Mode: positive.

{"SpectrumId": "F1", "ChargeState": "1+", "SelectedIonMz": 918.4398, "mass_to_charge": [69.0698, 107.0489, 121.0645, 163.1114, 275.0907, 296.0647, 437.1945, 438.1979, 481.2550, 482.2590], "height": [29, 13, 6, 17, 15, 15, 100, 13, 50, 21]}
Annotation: Low-mass fragments fit 163.1114 C11H15O+, 121.0645 C8H9O+, 107.0489 C7H7O+, 69.0698 C5H9+. No formula scored well. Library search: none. Retention 390 s.

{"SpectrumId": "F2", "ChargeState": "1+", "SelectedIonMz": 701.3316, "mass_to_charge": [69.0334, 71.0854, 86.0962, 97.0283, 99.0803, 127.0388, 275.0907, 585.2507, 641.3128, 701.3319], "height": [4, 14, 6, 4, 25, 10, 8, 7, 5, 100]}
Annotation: Low-mass fragments fit 127.0388 C6H7O3+, 99.0803 C6H11O+, 97.0283 C5H5O2+, 86.0962 C5H12N+, 71.0854 C5H11+, 69.0334 C4H5O+. Possible markers: 86.0962 (leucine or isoleucine immonium). No formula scored well. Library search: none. Retention 374 s.

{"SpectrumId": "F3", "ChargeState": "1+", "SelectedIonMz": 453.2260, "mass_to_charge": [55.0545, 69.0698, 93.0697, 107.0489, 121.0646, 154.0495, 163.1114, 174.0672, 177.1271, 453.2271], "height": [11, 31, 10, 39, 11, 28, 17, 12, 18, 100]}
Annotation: C27H33O6+; most likely C27H32O6 as [M+H]+. No structure assigned. Retention 384 s.
Chance of each structure for C27H32O6 [M+H]+: CCCCCC=CC=CC=CC(=O)C1C(=O)OC2(C)C(=O)C=C3C=C(CC(C)O)OC=C3C12 0.17; CCC(C)C=C(C)C=CC=CC(=O)C1C(=O)OC2(C)C(=O)C=C3C=C(CC(C)O)OC=C3C12 (in silico) 0.05; other 0.78
Fragment ions: 55.0545: C4H7+; 69.0698: C5H9+; 93.0697: C7H9+; 107.0489: C7H7O+; 121.0646: C8H9O+; 163.1114: C11H15O+; 174.0672: C11H10O2+•; 177.1271: C12H17O+; 453.2271: C27H33O6+ (precursor)

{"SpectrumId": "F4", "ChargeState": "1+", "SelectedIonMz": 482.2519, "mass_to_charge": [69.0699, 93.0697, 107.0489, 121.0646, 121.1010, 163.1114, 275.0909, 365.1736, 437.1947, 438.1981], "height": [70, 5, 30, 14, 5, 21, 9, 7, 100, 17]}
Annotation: Ion formula probably C28H36NO6+. Retention 378 s.
Fragment ions: 69.0699: C5H9+; 93.0697: C7H9+; 107.0489: C7H7O+; 121.0646: C8H9O+; 121.1010: C9H13+; 163.1114: C11H15O+; 275.0909: C15H15O5+; 365.1736: C23H25O4+; 437.1947: C26H29O6+ (loss of C2H7N)

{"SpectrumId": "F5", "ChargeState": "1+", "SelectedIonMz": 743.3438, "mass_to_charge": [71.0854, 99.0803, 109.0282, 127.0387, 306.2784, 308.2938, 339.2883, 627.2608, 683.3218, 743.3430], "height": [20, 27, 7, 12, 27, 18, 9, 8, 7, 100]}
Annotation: C34H56NaO16+; most likely C34H56O16 as [M+Na]+. No structure assigned. Likely class: Saccharolipids. Retention 404 s.
Fragment ions: 71.0854: C5H11+; 99.0803: C6H11O+; 109.0282: C6H5O2+; 127.0387: C6H7O3+; 339.2883: C21H39O3+; 627.2608: C28H44NaO14+; 683.3218: C32H52NaO14+ (loss of C2H4O2); 743.3430: C34H56NaO16+ (precursor)

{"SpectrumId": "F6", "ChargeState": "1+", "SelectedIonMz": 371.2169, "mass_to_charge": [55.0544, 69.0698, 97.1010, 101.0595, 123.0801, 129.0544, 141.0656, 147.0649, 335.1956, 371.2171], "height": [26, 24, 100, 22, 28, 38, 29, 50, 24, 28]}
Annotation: Mass differences fit 2 H2O to 335.1956. Candidate ion formulas, none certain: C18H31N2O6+ 0.78. If right, neutral C18H30N2O6, [M+H]+. Assuming C18H31N2O6+: assigned ions: 335.1956 C18H27N2O4+, 147.0649 C6H11O4+, 141.0656 C6H9N2O2+, 129.0544 C6H9O3+, 123.0801 C8H11O+, 101.0595 C5H9O2+, 97.1010 C7H13+, 69.0698 C5H9+, 55.0544 C4H7+. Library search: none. Retention 402 s.

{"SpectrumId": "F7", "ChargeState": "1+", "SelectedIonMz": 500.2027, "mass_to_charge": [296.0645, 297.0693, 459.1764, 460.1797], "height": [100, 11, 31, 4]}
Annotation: C28H31NNaO6+; most likely C28H31NO6 as [M+Na]+. No structure assigned. Likely class: Benzene and substituted derivatives. This ion alone may not settle the call. Retention 382 s.
Fragment ions: 296.0645: C15H13NaO5+•; 459.1764: C26H28NaO6+ (loss of C2H3N)

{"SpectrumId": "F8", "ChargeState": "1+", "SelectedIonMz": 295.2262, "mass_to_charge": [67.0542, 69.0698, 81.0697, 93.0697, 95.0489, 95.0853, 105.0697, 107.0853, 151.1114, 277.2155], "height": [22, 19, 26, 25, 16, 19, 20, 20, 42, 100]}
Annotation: Tentatively the lipid FA 18:3;O (C18H30O3, [M+H]+). Retention 408 s.
Fragment ions: 67.0542: C5H7+; 69.0698: C5H9+; 81.0697: C6H9+; 93.0697: C7H9+; 95.0489: C6H7O+; 95.0853: C7H11+; 105.0697: C8H9+; 107.0853: C8H11+; 151.1114: C10H15O+; 277.2155: C18H29O2+ (loss of H2O)

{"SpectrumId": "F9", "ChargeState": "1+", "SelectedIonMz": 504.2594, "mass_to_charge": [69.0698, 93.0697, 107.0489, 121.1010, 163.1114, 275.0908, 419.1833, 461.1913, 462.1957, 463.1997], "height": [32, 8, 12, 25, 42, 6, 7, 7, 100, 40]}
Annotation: Low-mass fragments fit 163.1114 C11H15O+, 121.1010 C9H13+, 107.0489 C7H7O+, 93.0697 C7H9+, 69.0698 C5H9+. No formula scored well. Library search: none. Retention 369 s.

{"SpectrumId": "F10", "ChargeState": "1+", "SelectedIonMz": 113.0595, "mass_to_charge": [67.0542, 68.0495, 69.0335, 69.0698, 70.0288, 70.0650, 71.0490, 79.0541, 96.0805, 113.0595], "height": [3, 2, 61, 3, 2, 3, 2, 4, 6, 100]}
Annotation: Tentatively (Hydroxyethyl)methacrylate, C=C(C)C(=O)OCCO (C6H10O3, [M+H-H2O]+). Retention 414 s.
Chance of each structure for C6H10O3 [M+H-H2O]+: (Hydroxyethyl)methacrylate, C=C(C)C(=O)OCCO 0.67; other 0.33
Fragment ions: 67.0542: C5H7+ (loss of CH2O2); 69.0335: C4H5O+ (loss of C2H4O); 69.0698: C5H9+ (loss of CO2); 113.0595: C6H9O2+ (precursor)

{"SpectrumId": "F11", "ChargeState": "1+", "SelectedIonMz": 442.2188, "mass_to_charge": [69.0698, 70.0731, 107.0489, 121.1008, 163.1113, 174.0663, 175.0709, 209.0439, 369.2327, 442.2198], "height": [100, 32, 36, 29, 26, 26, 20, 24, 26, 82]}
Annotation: Low-mass fragments fit 163.1113 C11H15O+, 121.1008 C9H13+, 107.0489 C7H7O+, 69.0698 C5H9+. No formula scored well. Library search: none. Retention 365 s.

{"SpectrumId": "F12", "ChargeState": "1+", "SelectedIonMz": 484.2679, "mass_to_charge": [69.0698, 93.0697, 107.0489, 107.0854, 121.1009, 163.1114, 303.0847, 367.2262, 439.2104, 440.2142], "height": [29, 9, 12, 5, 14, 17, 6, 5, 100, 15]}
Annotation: Ion formula probably C26H39NNaO6+. A better scan would help confirm this. Retention 365 s.

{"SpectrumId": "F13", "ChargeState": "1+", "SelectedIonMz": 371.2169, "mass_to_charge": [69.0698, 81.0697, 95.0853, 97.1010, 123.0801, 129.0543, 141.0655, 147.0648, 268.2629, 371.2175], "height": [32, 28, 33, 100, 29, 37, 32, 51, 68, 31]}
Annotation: C21H32NaO4+; most likely C21H32O4 as [M+Na]+. No structure assigned. A better scan would help confirm this. Retention 347 s.
Fragment ions: 69.0698: C5H9+; 81.0697: C6H9+; 95.0853: C7H11+; 97.1010: C7H13+; 123.0801: C8H11O+; 129.0543: C6H9O3+; 147.0648: C6H11O4+; 371.2175: C21H32NaO4+ (precursor)

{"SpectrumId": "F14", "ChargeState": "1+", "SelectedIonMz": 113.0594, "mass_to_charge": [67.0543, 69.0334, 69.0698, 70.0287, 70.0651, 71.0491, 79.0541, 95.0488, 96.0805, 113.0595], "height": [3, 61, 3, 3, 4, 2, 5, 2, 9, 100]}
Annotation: Tentatively (Hydroxyethyl)methacrylate, C=C(C)C(=O)OCCO (C6H10O3, [M+H-H2O]+). Retention 371 s.
Chance of each structure for C6H10O3 [M+H-H2O]+: (Hydroxyethyl)methacrylate, C=C(C)C(=O)OCCO 0.67; other 0.33
Fragment ions: 67.0543: C5H7+ (loss of CH2O2); 69.0334: C4H5O+ (loss of C2H4O); 69.0698: C5H9+ (loss of CO2); 113.0595: C6H9O2+ (precursor)

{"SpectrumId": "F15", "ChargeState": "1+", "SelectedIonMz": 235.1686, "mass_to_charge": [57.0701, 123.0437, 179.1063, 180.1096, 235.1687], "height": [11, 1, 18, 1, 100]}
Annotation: [M+H]+ of C15H22O2, probably 3,5-Ditert-butyl-4-hydroxybenzaldehyde, CC(C)(C)c1cc(C=O)cc(C(C)(C)C)c1O. Retention 390 s.
Chance of each structure for C15H22O2 [M+H]+: 3,5-Ditert-butyl-4-hydroxybenzaldehyde, CC(C)(C)c1cc(C=O)cc(C(C)(C)C)c1O 0.88; 3,5-Di-tert-butylsalicylaldehyde, CC(C)(C)c1cc(C=O)c(O)c(C(C)(C)C)c1 0.06; other 0.06
Fragment ions: 57.0701: C4H9+; 179.1063: C11H15O2+ (loss of C4H8); 235.1687: C15H23O2+ (precursor)

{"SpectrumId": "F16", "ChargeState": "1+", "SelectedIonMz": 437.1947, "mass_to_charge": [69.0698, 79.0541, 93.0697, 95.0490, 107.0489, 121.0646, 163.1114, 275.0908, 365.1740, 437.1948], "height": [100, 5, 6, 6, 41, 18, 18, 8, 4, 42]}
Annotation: Ion formula probably C26H29O6+. Retention 377 s.
Fragment ions: 69.0698: C5H9+; 79.0541: C6H7+; 93.0697: C7H9+; 95.0490: C6H7O+; 107.0489: C7H7O+; 121.0646: C8H9O+; 163.1114: C11H15O+; 275.0908: C15H15O5+; 365.1740: C23H25O4+ (loss of C3H4O2); 437.1948: C26H29O6+ (precursor)

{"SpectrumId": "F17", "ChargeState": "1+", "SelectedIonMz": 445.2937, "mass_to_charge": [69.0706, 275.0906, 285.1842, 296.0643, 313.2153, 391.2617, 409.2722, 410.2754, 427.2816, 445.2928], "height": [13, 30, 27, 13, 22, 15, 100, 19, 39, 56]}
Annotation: C27H41O5+; most likely C27H40O5 as [M+H]+. No structure assigned. Retention 362 s.
Fragment ions: 69.0706: C5H9+; 275.0906: C15H15O5+; 285.1842: C19H25O2+; 313.2153: C21H29O2+; 391.2617: C27H35O2+ (loss of 3 H2O); 409.2722: C27H37O3+ (loss of 2 H2O); 445.2928: C27H41O5+ (precursor)

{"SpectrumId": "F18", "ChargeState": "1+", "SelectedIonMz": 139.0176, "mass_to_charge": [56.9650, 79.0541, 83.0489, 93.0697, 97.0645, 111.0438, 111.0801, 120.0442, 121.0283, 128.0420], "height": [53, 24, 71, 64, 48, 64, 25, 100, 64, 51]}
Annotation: Likely calcium adduct ion: CaC4H7N2O+. A better scan would help confirm this. Retention 368 s.

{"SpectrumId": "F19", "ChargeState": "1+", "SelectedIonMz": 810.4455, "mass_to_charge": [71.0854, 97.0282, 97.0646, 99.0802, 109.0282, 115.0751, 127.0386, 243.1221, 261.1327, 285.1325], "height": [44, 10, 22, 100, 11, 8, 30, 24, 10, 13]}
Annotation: C38H68NO17+; most likely C38H64O17 as [M+NH4]+. No structure assigned. Likely class: Saccharolipids. Retention 414 s.
Fragment ions: 71.0854: C5H11+; 97.0282: C5H5O2+; 97.0646: C6H9O+; 99.0802: C6H11O+; 109.0282: C6H5O2+; 115.0751: C6H11O2+; 127.0386: C6H7O3+; 243.1221: C12H19O5+; 261.1327: C12H21O6+; 285.1325: C14H21O6+

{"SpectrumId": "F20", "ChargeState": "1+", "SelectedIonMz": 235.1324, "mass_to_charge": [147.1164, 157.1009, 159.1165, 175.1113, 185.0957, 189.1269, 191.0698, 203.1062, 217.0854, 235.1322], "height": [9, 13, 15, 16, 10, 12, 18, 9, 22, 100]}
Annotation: C14H19O3+; most likely C14H18O3 as [M+H]+. No structure assigned. Likely class: Pyrans. Retention 346 s.
Chance of each structure for C14H18O3 [M+H]+: Phomenin B, CC=C(C)C=C(C)c1cc(OC)c(C)c(=O)o1 0.28; CC=C(C)C=C(C)c1oc(=O)cc(OC)c1C 0.14; CCC=C(C)C=Cc1cc(OC)c(C)c(=O)o1 0.04; other 0.54
Fragment ions: 147.1164: C11H15+ (loss of C3H4O3); 157.1009: C12H13+ (loss of C2H6O3); 159.1165: C12H15+ (loss of C2H4O3); 175.1113: C12H15O+ (loss of C2H4O2); 185.0957: C13H13O+ (loss of CH6O2); 189.1269: C13H17O+ (loss of CH2O2); 191.0698: C11H11O3+ (loss of C3H8); 203.1062: C13H15O2+ (loss of CH4O); 235.1322: C14H19O3+ (precursor)

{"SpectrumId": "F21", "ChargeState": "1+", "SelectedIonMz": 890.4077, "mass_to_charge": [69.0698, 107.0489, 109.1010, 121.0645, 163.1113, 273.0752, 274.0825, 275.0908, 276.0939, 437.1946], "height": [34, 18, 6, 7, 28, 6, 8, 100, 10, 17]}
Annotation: Low-mass fragments fit 163.1113 C11H15O+, 121.0645 C8H9O+, 109.1010 C8H13+, 107.0489 C7H7O+, 69.0698 C5H9+. No formula scored well. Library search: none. Retention 424 s.

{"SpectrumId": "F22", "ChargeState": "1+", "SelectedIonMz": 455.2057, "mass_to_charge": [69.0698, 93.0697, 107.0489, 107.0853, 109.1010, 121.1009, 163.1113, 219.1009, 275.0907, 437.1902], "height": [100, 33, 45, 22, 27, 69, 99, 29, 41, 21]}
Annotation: Tentatively Bulgarialactone D, CCC(C)C=CC=CC=CC(=O)C=C(O)C1=C2CC3=C(COC(CO)C3)C(=O)C2(C)OC1=O or a related isomer (C26H30O7, [M+H]+). Retention 353 s.
Chance of each structure for C26H30O7 [M+H]+: Bulgarialactone D, CCC(C)C=CC=CC=CC(=O)C=C(O)C1=C2CC3=C(COC(CO)C3)C(=O)C2(C)OC1=O 0.38; other 0.62
Fragment ions: 69.0698: C5H9+; 93.0697: C7H9+; 107.0489: C7H7O+; 107.0853: C8H11+; 109.1010: C8H13+; 121.1009: C9H13+; 163.1113: C11H15O+; 219.1009: C13H15O3+; 275.0907: C15H15O5+

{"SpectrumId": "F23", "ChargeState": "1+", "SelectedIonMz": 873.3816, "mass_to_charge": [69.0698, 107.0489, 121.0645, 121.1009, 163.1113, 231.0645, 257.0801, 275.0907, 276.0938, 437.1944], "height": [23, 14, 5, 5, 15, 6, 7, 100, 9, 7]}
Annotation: Low-mass fragments fit 163.1113 C11H15O+, 121.0645 C8H9O+, 107.0489 C7H7O+, 69.0698 C5H9+. No formula scored well. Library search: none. Retention 411 s.

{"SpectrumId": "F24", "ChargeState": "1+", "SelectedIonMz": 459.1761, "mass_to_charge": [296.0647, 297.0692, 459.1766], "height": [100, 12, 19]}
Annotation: C26H28NaO6+; most likely C26H28O6 as [M+Na]+. No structure assigned. Retention 388 s.
Fragment ions: 296.0647: C15H13NaO5+•; 459.1766: C26H28NaO6+ (precursor)

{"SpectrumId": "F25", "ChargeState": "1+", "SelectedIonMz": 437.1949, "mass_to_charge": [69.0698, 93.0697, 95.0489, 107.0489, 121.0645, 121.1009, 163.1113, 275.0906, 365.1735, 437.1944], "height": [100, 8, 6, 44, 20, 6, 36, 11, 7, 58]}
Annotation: Ion formula probably C26H29O6+. Retention 398 s.
Fragment ions: 69.0698: C5H9+; 93.0697: C7H9+; 95.0489: C6H7O+; 107.0489: C7H7O+; 121.0645: C8H9O+; 121.1009: C9H13+; 163.1113: C11H15O+; 275.0906: C15H15O5+; 365.1735: C23H25O4+ (loss of C3H4O2); 437.1944: C26H29O6+ (precursor)

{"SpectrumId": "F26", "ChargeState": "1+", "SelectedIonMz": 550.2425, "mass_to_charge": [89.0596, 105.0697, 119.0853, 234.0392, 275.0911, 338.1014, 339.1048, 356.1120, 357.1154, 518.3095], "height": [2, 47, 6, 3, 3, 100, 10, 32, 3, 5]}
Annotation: Ion formula probably C31H36NO8+. Retention 417 s.
Fragment ions: 105.0697: C8H9+; 119.0853: C9H11+; 338.1014: C19H16NO5+; 356.1120: C19H18NO6+

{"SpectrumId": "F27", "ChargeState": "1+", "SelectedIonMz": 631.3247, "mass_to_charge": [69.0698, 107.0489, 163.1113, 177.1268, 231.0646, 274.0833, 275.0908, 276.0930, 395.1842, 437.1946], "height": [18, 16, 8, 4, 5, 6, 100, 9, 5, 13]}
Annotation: Candidate ion formulas, none certain: C38H47O8+ 0.61. If right, neutral C38H46O8, [M+H]+. Assuming C38H47O8+: fragments: 437.1946 C26H29O6+, 395.1842 C24H27O5+, 275.0908 C15H15O5+, 231.0646 C13H11O4+, 177.1268 C12H17O+, 163.1113 C11H15O+, 107.0489 C7H7O+, 69.0698 C5H9+. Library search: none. Retention 415 s.

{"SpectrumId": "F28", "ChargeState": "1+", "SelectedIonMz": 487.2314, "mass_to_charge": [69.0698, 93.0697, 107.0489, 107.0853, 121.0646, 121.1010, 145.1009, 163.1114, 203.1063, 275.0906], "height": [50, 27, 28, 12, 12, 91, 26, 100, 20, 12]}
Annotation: C27H35O8+; most likely C27H34O8 as [M+H]+. No structure assigned. Retention 353 s.
Fragment ions: 69.0698: C5H9+; 93.0697: C7H9+; 107.0489: C7H7O+; 107.0853: C8H11+; 121.0646: C8H9O+; 121.1010: C9H13+; 145.1009: C11H13+; 163.1114: C11H15O+; 203.1063: C13H15O2+; 275.0906: C15H15O5+

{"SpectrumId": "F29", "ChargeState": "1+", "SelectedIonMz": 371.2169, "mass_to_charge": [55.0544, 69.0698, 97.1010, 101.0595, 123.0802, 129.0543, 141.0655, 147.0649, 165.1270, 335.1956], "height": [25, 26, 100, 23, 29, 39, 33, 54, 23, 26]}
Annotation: Mass differences fit 2 H2O to 335.1956. Candidate ion formulas, none certain: C18H31N2O6+ 0.76. If right, neutral C18H30N2O6, [M+H]+. Assuming C18H31N2O6+: main product ions: 335.1956 C18H27N2O4+, 165.1270 C11H17O+, 147.0649 C6H11O4+, 141.0655 C6H9N2O2+, 129.0543 C6H9O3+, 123.0802 C8H11O+, 101.0595 C5H9O2+, 97.1010 C7H13+, 69.0698 C5H9+, 55.0544 C4H7+. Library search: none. Retention 369 s.

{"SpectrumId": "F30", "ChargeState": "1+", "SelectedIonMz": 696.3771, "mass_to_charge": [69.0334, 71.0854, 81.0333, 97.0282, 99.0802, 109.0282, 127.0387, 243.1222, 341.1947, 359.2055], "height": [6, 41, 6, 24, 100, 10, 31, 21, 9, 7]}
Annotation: C32H58NO15+; most likely C32H54O15 as [M+NH4]+. No structure assigned. Retention 391 s.
Fragment ions: 69.0334: C4H5O+; 71.0854: C5H11+; 81.0333: C5H5O+; 97.0282: C5H5O2+; 99.0802: C6H11O+; 109.0282: C6H5O2+; 127.0387: C6H7O3+; 243.1222: C12H19O5+; 341.1947: C18H29O6+; 359.2055: C18H31O7+

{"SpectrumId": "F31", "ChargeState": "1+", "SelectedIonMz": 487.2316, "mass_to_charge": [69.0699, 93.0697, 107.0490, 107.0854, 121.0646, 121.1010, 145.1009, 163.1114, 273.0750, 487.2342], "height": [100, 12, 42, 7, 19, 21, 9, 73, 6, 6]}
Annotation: Ion formula probably C27H35O8+. Retention 404 s.
Fragment ions: 69.0699: C5H9+; 93.0697: C7H9+; 107.0490: C7H7O+; 107.0854: C8H11+; 121.0646: C8H9O+; 121.1010: C9H13+; 145.1009: C11H13+; 163.1114: C11H15O+; 273.0750: C15H13O5+; 487.2342: C27H35O8+ (precursor)

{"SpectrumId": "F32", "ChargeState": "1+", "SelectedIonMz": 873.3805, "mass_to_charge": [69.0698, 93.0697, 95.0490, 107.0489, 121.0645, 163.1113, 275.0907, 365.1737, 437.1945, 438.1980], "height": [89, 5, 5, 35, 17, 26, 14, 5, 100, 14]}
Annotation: The ion at 437.1945 would be the monomer if this is a proton-bound dimer. Low-mass fragments fit 163.1113 C11H15O+, 121.0645 C8H9O+, 107.0489 C7H7O+, 69.0698 C5H9+. No formula scored well. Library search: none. Retention 377 s.

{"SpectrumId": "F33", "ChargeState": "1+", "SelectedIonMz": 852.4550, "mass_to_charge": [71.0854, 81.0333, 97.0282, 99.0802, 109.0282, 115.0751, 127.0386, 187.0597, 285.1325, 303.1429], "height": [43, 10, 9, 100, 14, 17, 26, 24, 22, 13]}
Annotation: Ion formula probably C40H70NO18+. This ion alone may not settle the call. Retention 415 s.
Fragment ions: 71.0854: C5H11+; 81.0333: C5H5O+; 97.0282: C5H5O2+; 99.0802: C6H11O+; 109.0282: C6H5O2+; 115.0751: C6H11O2+; 127.0386: C6H7O3+; 187.0597: C8H11O5+; 285.1325: C14H21O6+; 303.1429: C14H23O7+

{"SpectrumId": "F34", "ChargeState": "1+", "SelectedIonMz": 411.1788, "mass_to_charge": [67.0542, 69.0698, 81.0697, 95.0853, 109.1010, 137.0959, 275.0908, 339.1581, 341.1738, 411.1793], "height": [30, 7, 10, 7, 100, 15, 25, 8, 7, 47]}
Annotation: Ion formula probably C24H27O6+. Retention 348 s.
Fragment ions: 67.0542: C5H7+; 69.0698: C5H9+; 81.0697: C6H9+; 95.0853: C7H11+; 109.1010: C8H13+; 137.0959: C9H13O+; 275.0908: C15H15O5+; 339.1581: C21H23O4+ (loss of C3H4O2); 341.1738: C21H25O4+ (loss of C3H2O2); 411.1793: C24H27O6+ (precursor)

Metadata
Organism or sample type: Alternaria
MS platform: Q Exactive
Method: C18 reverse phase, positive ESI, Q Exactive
Time: 3 weeks
Material: fungal culture extract
Extract: ethyl acetate
Title: Chemical and Genetic Fungal Diversity
